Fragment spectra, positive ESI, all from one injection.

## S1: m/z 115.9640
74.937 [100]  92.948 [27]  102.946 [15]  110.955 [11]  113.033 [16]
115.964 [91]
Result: Reads as inorganic or metal-containing ion. It comes off at 610 s.

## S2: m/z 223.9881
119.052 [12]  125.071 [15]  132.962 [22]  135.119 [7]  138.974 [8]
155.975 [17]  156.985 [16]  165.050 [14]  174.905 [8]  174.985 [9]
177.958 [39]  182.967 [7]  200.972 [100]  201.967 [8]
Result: Reads as inorganic or metal-containing ion. It comes off at 610 s.

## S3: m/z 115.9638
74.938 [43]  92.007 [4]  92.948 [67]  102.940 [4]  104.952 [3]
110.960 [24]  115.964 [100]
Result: Reads as inorganic or metal-containing ion. It comes off at 610 s.

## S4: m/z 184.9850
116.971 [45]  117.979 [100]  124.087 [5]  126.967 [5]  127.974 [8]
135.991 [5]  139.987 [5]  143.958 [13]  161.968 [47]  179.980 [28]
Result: Reads as inorganic or metal-containing ion. It comes off at 611 s.

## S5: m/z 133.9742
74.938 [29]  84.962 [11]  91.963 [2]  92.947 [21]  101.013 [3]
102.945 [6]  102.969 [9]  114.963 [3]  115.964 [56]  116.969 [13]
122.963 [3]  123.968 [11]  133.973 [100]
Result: Reads as inorganic or metal-containing ion. It comes off at 611 s.

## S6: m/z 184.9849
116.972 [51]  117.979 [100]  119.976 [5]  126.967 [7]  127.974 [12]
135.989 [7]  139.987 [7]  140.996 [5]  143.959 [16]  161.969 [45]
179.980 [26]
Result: Reads as inorganic or metal-containing ion. It comes off at 612 s.

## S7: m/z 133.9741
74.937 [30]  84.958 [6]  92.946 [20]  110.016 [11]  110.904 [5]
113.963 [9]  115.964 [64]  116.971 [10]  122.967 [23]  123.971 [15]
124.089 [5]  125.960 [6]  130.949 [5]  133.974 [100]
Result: Reads as inorganic or metal-containing ion. It comes off at 612 s.

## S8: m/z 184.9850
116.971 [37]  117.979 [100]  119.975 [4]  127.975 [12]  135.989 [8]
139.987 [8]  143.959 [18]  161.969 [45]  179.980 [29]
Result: Reads as inorganic or metal-containing ion. It comes off at 613 s.

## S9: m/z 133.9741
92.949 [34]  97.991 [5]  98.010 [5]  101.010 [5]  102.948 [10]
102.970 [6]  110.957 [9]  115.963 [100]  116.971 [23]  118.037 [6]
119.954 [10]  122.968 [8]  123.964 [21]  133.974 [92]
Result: Reads as inorganic or metal-containing ion. It comes off at 613 s.

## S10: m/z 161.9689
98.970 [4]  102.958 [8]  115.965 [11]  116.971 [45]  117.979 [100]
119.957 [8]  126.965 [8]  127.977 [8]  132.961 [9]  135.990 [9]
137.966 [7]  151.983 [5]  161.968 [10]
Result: Reads as inorganic or metal-containing ion. It comes off at 613 s.

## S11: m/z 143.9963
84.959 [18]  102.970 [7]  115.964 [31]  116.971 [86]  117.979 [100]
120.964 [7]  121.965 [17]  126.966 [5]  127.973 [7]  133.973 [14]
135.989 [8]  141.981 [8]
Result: Reads as inorganic or metal-containing ion. It comes off at 613 s.

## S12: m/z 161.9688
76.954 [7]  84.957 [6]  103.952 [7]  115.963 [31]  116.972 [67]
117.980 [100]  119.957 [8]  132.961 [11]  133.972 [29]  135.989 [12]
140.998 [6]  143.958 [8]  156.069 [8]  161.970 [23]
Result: Reads as inorganic or metal-containing ion. It comes off at 614 s.

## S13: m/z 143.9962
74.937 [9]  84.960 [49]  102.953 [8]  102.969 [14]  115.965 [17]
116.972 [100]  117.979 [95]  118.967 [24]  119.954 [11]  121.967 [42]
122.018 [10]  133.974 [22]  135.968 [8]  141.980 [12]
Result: Reads as inorganic or metal-containing ion. It comes off at 615 s.

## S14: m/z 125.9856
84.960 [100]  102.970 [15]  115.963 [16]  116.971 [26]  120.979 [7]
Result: Reads as inorganic or metal-containing ion. It comes off at 615 s.

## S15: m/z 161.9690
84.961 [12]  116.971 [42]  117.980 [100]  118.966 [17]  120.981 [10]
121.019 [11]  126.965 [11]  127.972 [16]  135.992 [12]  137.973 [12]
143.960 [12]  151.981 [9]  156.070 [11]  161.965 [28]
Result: Reads as inorganic or metal-containing ion. It comes off at 615 s.

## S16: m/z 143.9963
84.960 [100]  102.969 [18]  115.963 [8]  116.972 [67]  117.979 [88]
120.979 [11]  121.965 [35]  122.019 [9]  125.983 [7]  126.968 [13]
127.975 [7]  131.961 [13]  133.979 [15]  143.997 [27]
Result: Reads as inorganic or metal-containing ion. It comes off at 615 s.

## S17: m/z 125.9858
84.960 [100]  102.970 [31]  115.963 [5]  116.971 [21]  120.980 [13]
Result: Reads as inorganic or metal-containing ion. It comes off at 616 s.

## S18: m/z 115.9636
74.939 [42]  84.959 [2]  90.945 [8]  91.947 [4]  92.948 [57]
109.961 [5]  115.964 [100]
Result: Reads as inorganic or metal-containing ion. It comes off at 616 s.

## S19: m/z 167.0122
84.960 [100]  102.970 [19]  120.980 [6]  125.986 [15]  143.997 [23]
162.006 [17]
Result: Reads as inorganic or metal-containing ion. It comes off at 616 s.

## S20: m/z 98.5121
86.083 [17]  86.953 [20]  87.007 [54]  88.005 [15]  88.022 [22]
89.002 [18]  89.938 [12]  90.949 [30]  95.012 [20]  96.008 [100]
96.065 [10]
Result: No confident match or formula. It comes off at 616 s.

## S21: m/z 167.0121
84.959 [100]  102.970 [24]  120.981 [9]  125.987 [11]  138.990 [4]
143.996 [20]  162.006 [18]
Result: Reads as inorganic or metal-containing ion. It comes off at 617 s.

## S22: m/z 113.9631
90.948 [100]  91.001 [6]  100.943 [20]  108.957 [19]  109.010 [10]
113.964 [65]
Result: Reads as inorganic or metal-containing ion. It comes off at 617 s.

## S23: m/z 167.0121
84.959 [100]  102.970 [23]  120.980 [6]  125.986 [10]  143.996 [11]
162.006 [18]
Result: Reads as inorganic or metal-containing ion. It comes off at 618 s.

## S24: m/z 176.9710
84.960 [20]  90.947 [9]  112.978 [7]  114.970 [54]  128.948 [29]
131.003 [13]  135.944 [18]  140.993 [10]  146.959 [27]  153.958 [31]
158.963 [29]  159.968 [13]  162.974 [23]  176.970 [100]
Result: Reads as inorganic or metal-containing ion. It comes off at 618 s.

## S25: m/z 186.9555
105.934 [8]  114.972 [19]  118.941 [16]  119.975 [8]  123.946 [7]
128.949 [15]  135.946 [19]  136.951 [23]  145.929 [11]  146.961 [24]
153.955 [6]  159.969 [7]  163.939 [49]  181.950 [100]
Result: Reads as inorganic or metal-containing ion. It comes off at 618 s.

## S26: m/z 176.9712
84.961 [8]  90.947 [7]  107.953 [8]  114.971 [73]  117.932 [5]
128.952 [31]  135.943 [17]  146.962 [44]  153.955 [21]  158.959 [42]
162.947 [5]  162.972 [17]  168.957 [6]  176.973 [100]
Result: Reads as inorganic or metal-containing ion. It comes off at 619 s.

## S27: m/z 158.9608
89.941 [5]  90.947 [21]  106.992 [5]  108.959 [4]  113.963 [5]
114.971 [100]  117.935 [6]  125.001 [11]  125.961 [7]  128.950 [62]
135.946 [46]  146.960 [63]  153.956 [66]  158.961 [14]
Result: Reads as inorganic or metal-containing ion. It comes off at 619 s.

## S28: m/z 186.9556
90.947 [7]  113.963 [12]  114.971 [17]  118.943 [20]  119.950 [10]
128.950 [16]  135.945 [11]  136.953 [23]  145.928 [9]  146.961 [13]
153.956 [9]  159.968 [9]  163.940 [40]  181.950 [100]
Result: Reads as inorganic or metal-containing ion. It comes off at 619 s.

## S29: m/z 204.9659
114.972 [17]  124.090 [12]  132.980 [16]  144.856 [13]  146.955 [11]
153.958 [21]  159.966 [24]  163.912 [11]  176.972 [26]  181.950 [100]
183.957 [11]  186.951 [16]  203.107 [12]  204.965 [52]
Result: Reads as inorganic or metal-containing ion. This scan alone may not settle the call. It comes off at 619 s.

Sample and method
Acquired on: maXis
Study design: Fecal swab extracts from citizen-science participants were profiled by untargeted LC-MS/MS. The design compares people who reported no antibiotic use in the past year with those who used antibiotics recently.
Run type: blank
Method: RP C18 LC-MS/MS positive, maXis qTOF
Dataset: AMG 500 antibiotics 09222016
Tags: Fecal, American Gut, antibiotic
Accession: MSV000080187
